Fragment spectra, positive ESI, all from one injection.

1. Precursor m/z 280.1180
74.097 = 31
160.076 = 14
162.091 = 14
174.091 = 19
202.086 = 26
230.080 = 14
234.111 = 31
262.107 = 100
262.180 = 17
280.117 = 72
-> Fragments: 202.086 C12H12NO2+, 174.091 C11H12NO+, 162.091 C10H12NO+, 74.097 C4H12N+. The ion is C14H18NO5+. Eluted at 122 s.

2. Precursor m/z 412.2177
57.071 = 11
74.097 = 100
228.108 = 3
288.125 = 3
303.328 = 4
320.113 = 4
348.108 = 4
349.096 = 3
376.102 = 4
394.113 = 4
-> Formula candidates: C17H34NO10+ (39% of fragment height). Small ions: 74.097 C4H12N+. Eluted at 114 s.

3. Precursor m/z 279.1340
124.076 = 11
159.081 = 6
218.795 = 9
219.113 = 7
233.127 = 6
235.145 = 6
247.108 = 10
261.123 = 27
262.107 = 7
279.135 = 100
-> Fragment formulas: 247.108 C13H15N2O3+, 219.113 C12H15N2O2+, 124.076 C7H10NO+. The ion is C14H19N2O4+. Eluted at 116 s.

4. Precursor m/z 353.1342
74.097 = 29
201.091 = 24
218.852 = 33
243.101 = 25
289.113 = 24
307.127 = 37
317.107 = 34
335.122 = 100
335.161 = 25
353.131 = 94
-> Small ions: 74.097 C4H12N+. Eluted at 124 s.

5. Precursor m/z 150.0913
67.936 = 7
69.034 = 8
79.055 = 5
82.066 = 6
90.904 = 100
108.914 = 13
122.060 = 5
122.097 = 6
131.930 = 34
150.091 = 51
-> Ion formula probably C9H12NO+. Eluted at 128 s.

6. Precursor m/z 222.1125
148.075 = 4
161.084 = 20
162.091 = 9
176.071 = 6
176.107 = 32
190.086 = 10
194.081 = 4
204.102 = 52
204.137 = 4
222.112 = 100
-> Fragments: 204.102 C12H14NO2+, 194.081 C10H12NO3+, 176.107 C11H14NO+, 176.071 C10H10NO2+, 162.091 C10H12NO+, 148.075 C9H10NO+. Likely formula C12H15NO3 ([M+H]+, ion C12H16NO3+). Eluted at 113 s.

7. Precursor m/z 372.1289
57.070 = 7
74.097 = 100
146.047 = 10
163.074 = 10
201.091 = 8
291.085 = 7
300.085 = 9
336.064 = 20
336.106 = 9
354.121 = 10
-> Ion formula probably C16H22NO9+. A better scan would help confirm this. Eluted at 117 s.

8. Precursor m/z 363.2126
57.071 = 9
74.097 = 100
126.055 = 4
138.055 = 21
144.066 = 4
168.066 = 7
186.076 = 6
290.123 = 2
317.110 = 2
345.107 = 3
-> Formula candidates: C16H31N2O7+ (67% of fragment height). Small ions: 138.055 C7H8NO2+, 74.097 C4H12N+. Eluted at 117 s.

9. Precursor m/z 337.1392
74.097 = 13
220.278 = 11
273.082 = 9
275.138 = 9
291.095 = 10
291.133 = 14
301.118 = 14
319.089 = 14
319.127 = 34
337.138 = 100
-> Ion formula probably C16H21N2O6+. A better scan would help confirm this. Eluted at 109 s.

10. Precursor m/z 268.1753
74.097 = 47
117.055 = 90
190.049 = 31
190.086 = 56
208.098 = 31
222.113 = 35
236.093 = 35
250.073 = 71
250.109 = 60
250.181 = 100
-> Ion formula probably C11H26NO6+. This spectrum alone may not be enough to confirm it. Eluted at 127 s.

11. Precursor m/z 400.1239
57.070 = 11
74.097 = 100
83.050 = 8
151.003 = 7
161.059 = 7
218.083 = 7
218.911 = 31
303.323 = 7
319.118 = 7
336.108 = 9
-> Small ions: 74.097 C4H12N+. Eluted at 117 s.

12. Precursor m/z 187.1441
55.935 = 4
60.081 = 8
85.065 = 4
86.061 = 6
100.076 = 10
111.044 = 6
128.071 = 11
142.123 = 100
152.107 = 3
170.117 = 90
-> [M+H]+ of C9H18N2O2; best candidate, uncertain: N'-propylhexanediamide, CCCNC(=O)CCCCC(N)=O. Likely class: Fatty Acyls. Eluted at 115 s.
Possible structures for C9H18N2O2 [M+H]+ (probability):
- N'-propylhexanediamide, CCCNC(=O)CCCCC(N)=O: 0.57
- not listed: 0.43

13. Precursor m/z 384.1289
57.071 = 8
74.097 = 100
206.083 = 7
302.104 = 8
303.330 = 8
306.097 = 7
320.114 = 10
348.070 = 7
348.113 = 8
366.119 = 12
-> Ion formula probably C17H22NO9+. A better scan would help confirm this. Eluted at 122 s.

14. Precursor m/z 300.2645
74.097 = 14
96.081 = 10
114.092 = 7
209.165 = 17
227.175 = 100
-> Ion formula probably C16H34N3O2+. Eluted at 115 s.

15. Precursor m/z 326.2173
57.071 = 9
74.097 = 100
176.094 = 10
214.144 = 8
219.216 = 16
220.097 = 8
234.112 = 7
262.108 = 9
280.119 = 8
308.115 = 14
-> Small ions: 74.097 C4H12N+. Eluted at 114 s.

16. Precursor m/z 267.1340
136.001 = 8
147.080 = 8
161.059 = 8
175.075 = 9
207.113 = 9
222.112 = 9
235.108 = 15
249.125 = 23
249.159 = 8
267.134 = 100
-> Assigned ions: 235.108 C12H15N2O3+, 207.113 C11H15N2O2+. The ion is C13H19N2O4+. Eluted at 110 s.

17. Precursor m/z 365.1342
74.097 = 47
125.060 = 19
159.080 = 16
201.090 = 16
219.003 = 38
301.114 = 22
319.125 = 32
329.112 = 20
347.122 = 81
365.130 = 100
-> Fragment formulas: 159.080 C11H11O+, 125.060 C7H9O2+, 74.097 C4H12N+. Ion formula probably C17H21N2O7+. Eluted at 109 s.

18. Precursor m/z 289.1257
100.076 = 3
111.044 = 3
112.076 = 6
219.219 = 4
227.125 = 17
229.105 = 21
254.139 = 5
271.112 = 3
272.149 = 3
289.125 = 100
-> Ion formula probably C11H22NaO7+. This ion alone may not settle the call. Eluted at 124 s.

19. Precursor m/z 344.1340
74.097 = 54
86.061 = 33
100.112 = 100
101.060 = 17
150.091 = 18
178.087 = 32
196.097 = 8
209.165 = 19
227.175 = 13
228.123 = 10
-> Ion formula probably C15H22NO8+. Eluted at 121 s.

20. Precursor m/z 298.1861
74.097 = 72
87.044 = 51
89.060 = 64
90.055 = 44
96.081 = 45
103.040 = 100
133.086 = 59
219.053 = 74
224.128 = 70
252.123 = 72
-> Ion formula probably C12H28NO7+. This spectrum alone may not be enough to confirm it. Eluted at 111 s.

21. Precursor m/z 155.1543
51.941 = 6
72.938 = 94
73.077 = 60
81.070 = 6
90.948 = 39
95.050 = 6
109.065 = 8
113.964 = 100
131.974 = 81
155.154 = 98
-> Ion formula probably C9H19N2+. This spectrum alone may not be enough to confirm it. Some main peaks are unassigned, so the spectrum may be mixed. Eluted at 111 s.

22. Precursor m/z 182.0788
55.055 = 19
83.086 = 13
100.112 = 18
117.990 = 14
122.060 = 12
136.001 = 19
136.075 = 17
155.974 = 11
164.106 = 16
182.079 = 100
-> The ion is C7H13NNaO3+. This ion alone may not settle the call. Eluted at 118 s.

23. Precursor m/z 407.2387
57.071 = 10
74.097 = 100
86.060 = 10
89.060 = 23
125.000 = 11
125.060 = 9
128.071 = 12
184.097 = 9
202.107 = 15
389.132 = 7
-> Ion formula probably C18H35N2O8+. This ion alone may not settle the call. Eluted at 122 s.

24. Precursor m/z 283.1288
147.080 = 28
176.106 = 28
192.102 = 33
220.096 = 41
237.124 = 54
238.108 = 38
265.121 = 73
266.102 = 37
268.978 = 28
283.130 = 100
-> Assigned ions: 266.102 C13H16NO5+, 238.108 C12H16NO4+, 237.124 C12H17N2O3+, 220.096 C12H14NO3+. Ion formula probably C13H19N2O5+. Eluted at 120 s.

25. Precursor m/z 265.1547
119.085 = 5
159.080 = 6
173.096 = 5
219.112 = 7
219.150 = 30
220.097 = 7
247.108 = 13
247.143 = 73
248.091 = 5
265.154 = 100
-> The ion is C14H21N2O3+. A better scan would help confirm this. Eluted at 120 s.

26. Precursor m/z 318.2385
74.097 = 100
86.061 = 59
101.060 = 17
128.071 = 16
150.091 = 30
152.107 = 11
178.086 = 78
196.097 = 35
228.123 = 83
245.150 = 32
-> Peaks explained: 86.061 C4H8NO+, 74.097 C4H12N+. Ion formula probably C15H32N3O4+. Eluted at 126 s.

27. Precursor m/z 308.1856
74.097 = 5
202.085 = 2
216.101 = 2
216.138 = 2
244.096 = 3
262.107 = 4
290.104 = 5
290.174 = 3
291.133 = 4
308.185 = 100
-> Likely formula C17H25NO4 ([M+H]+, ion C17H26NO4+). Eluted at 122 s.

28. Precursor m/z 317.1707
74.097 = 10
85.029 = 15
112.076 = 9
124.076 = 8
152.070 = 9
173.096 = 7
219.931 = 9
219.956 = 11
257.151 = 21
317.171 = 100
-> The ion is C14H25N2O6+. Likely class: Carboxylic acids and derivatives. A better scan would help confirm this. Eluted at 119 s.

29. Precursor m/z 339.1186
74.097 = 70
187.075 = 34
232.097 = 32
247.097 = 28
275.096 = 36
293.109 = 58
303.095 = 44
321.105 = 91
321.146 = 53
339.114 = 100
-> Likely formula C15H18N2O7 ([M+H]+, ion C15H19N2O7+). A better scan would help confirm this. Eluted at 115 s.
Possible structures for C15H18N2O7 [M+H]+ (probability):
- COc1cc(N2C(=O)NC(CCC(=O)O)C2=O)cc(OC)c1OC: 0.10
- not listed: 0.90

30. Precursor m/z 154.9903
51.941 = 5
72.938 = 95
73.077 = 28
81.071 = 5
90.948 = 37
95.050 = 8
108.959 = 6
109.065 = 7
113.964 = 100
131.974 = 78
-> Likely inorganic or metal-containing ion. Eluted at 117 s.

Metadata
Source given for the study: environmental samples
Instrument: Q Exactive
Study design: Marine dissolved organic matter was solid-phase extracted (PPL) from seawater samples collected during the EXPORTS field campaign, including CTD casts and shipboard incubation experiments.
Method: LC-MS/MS positive mode, Q Exactive
Setting: shipboard incubation experiment
Material: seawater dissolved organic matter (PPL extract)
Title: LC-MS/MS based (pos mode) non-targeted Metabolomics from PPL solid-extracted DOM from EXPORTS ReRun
Keywords: dom, EXPORTS, Marine Metabolomics
Repository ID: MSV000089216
